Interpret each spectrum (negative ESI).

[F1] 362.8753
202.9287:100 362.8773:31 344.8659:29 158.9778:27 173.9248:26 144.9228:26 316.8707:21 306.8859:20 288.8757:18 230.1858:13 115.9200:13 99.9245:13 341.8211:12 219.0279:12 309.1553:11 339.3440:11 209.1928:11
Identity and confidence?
Reads as inorganic or metal-containing ion. Confidence 0.80. tR 1330 s. Collision energy 25.

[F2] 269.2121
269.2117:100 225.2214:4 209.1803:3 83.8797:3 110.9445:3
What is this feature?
Ion formula probably C16H29O3-. tR 1329 s. Collision energy 25.

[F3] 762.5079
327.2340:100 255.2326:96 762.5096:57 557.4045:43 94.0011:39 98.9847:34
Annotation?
Ion formula probably C43H73NO8P-. tR 1329 s. Collision energy 25.

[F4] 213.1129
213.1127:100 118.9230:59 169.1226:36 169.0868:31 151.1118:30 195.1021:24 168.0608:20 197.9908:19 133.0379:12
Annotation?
Ion formula probably C11H17O4-. Confidence 0.80. The spectrum may be mixed. tR 1330 s. Collision energy 25.
Fragment ions: 151.1118: C10H15O- (loss of CH2O3); 169.0868: C9H13O3- (loss of C2H4O); 169.1226: C10H17O2- (loss of CO2); 195.1021: C11H15O3- (loss of H2O); 213.1127: precursor

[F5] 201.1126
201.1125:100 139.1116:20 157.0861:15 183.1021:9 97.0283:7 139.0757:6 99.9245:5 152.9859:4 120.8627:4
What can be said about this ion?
Composition C10H17O4-; not identified further. This scan alone may not settle the call. The spectrum may be mixed. tR 1330 s. Collision energy 25.

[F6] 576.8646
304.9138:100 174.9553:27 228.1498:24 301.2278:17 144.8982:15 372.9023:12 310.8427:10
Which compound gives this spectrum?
Reads as inorganic or metal-containing ion. This scan alone may not settle the call. Confidence 0.78. tR 1330 s. Collision energy 25.

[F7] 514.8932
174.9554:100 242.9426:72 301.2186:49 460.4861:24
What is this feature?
Reads as inorganic or metal-containing ion. Confidence 0.80. tR 1330 s. Collision energy 25.

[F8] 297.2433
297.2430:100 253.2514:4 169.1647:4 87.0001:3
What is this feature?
Ion formula probably C18H33O3-. This scan alone may not settle the call. tR 1331 s. Collision energy 25.

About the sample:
Mass spectrometer: Thermo Q Exactive Plus Orbitrap
Run type: pooled QC
Method: negative mode, reversed phase C18
Sample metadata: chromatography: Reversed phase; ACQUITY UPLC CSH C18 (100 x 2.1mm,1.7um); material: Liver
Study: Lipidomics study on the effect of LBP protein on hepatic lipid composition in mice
